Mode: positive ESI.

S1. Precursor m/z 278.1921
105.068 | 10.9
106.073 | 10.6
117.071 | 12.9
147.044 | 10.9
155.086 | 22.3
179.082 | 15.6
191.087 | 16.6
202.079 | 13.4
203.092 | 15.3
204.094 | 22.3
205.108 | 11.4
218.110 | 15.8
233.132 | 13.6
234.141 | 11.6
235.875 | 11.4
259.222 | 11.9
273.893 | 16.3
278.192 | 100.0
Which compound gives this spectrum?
Composition C20H24N+; not identified further. Observed at 7.8 min.

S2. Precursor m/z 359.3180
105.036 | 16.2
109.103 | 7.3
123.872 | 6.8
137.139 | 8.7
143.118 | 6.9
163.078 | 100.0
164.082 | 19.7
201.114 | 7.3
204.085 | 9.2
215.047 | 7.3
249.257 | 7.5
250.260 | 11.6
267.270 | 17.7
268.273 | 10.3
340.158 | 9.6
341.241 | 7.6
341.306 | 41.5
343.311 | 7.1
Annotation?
Ion formula probably C21H43O4+. Some main peaks are unassigned, so the spectrum may be mixed. Observed at 7.9 min.

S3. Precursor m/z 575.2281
87.047 | 58.1 = C4H7O2+
203.132 | 35.7
227.174 | 22.4
242.853 | 27.1
261.112 | 24.3
261.172 | 22.4 = C13H25O5+
265.122 | 43.3
276.013 | 20.0
337.109 | 100.0
341.957 | 21.4
349.252 | 24.3
365.137 | 74.3 = C20H22NaO5+
366.144 | 29.1
367.139 | 26.7
411.932 | 32.4
444.270 | 26.7
477.882 | 27.1
523.396 | 27.1
What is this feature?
Ion formula probably C31H36NaO9+. A better scan would help confirm this. Estimated probability 0.69. Observed at 7.9 min.

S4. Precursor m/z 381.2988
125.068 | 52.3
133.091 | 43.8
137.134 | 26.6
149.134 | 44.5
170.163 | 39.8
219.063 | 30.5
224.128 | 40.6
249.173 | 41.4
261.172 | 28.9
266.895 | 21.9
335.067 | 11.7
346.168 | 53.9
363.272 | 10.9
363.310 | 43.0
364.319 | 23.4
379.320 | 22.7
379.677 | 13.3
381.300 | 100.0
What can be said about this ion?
Ion formula probably C21H42NaO4+. This ion alone may not settle the call. Some main peaks are unassigned, so the spectrum may be mixed. Observed at 8.0 min.

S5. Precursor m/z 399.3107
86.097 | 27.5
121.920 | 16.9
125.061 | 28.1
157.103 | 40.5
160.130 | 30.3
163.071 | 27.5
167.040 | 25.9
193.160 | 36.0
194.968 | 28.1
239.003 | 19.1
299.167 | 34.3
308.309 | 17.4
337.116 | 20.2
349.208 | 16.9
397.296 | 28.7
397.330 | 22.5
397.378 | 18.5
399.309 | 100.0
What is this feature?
Fragments with one fitting formula: 157.103 C12H13+, 86.097 C5H12N+. Possible markers: 86.097 (leucine or isoleucine immonium). No formula scored well. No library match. Observed at 8.0 min.

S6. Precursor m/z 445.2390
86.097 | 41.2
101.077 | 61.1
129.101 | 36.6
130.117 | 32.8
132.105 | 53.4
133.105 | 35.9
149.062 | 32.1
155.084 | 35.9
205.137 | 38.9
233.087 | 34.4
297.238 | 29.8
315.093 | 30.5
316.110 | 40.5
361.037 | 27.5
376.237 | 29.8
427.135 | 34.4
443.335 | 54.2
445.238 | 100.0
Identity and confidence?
Fragments with one fitting formula: 132.105 C6H14NO2+, 86.097 C5H12N+. Possible markers: 86.097 (leucine or isoleucine immonium). No formula scored well. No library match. Observed at 8.0 min.

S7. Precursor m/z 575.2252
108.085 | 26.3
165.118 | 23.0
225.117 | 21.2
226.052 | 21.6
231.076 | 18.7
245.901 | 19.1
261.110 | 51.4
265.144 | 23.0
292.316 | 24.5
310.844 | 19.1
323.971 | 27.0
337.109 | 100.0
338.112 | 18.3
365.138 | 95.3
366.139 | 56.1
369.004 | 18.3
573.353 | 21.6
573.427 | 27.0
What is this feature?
Ion formula probably C31H36NaO9+. A better scan would help confirm this. Observed at 8.2 min.

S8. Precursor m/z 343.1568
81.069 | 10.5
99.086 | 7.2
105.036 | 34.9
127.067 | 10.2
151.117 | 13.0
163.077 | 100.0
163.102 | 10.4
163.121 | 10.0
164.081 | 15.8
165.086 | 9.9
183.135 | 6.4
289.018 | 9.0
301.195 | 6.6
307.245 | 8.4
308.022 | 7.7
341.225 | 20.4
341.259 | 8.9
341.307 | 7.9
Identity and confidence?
[M+H]+ of C20H22O5; best candidate, uncertain: Di(propylene glycol) dibenzoate, CC(COCC(C)OC(=O)c1ccccc1)OC(=O)c1ccccc1. Some main peaks are unassigned, so the spectrum may be mixed. Observed at 8.3 min.

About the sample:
Organism: Homo sapiens
Mass spectrometer: maXis
Preparation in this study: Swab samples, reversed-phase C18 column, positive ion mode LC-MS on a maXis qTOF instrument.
Material: swab, eye
Method: C18 column, positive mode, maXis
Data set: Surferbiome Morocco
